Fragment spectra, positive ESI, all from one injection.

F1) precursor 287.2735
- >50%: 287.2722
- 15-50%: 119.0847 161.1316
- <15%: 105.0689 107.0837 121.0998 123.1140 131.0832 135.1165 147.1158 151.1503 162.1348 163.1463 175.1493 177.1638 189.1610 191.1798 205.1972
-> Ion formula probably C21H35+. A better scan would help confirm this. Retention 562 s.

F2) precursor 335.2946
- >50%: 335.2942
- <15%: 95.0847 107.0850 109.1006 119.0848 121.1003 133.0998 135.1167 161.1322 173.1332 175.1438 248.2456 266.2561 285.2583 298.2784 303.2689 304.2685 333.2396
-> Ion formula probably C22H39O2+. Retention 569 s.

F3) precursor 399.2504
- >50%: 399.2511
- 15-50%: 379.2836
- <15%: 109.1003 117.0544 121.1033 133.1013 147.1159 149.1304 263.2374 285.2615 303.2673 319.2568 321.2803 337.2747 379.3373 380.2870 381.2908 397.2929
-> Ion formula probably C23H36NaO4+. This ion alone may not settle the call. Retention 582 s.

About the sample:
Organism: Homo sapiens
MS platform: maXis
Study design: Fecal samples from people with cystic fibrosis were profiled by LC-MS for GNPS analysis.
Run details: material: feces; clinical group: cystic fibrosis
Dataset: CF Fecal study
